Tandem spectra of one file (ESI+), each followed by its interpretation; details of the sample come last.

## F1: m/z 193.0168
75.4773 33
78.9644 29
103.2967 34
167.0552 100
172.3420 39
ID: Likely siloxane background ion. This scan alone may not settle the call. Confidence 0.93. RT = 7 s

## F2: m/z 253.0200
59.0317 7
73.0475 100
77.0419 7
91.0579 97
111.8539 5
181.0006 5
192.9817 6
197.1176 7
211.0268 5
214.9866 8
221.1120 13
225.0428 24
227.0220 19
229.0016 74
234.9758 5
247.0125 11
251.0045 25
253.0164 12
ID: Probably not a sample metabolite as such: iron adduct ion, FeC7H17O4S+. Confidence 0.92. RT = 9 s

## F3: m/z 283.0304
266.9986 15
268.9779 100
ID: Likely inorganic or metal-containing ion. Confidence 0.80. RT = 13 s

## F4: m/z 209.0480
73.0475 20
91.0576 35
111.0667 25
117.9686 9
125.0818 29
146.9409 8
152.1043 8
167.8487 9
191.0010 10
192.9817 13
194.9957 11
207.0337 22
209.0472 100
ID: Likely metal adduct ion. This scan alone may not settle the call. Confidence 0.95. RT = 14 s

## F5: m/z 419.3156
57.0706 46 C4H9+
71.0862 100 C5H11+
85.1017 56 C6H13+
149.0233 93 C8H5O3+
ID: C26H43O4+; most likely C26H42O4 as [M+H]+. No structure assigned. Likely class: Benzene and substituted derivatives. Confidence 0.98. RT = 14 s.
Chance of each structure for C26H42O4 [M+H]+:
Diisononyl phthalate, CC(C)CCCCCCOC(=O)c1ccccc1C(=O)OCCCCCCC(C)C (0.30)
Bis(3,5,5-trimethylhexyl) phthalate, CC(CCOC(=O)c1ccccc1C(=O)OCCC(C)CC(C)(C)C)CC(C)(C)C (0.05)
bis(2,4-dimethylheptyl) benzene-1,2-dicarboxylate, CCCC(C)CC(C)COC(=O)c1ccccc1C(=O)OCC(C)CC(C)CCC (0.03)
not listed (0.62)

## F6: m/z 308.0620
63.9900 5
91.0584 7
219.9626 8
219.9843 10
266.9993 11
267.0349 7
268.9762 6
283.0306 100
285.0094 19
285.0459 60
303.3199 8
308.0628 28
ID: Likely metal adduct ion. Confidence 0.62. RT = 16 s

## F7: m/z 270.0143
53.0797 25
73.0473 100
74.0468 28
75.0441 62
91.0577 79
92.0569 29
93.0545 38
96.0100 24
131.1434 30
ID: Likely siloxane background ion. This scan alone may not settle the call. Confidence 0.93. RT = 16 s

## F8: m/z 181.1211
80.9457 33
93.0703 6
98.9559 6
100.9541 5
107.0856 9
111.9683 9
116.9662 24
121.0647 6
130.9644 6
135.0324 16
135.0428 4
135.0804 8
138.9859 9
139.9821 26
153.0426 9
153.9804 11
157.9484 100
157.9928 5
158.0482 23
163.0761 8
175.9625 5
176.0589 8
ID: By mass alone: 107.0856 C8H11+, 93.0703 C7H9+. No confident formula. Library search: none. RT = 18 s

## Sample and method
Source given for the study: environmental samples
Mass spectrometer: Q Exactive HF
Study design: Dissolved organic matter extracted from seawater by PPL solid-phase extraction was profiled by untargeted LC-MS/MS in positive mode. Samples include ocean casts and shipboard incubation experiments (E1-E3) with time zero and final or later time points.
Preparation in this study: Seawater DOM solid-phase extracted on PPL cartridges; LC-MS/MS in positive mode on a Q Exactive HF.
Sample: extract: PPL solid-phase extraction; material: seawater dissolved organic matter; setting: ocean cast 43; method: LC-MS/MS positive mode, Q Exactive HF
Project: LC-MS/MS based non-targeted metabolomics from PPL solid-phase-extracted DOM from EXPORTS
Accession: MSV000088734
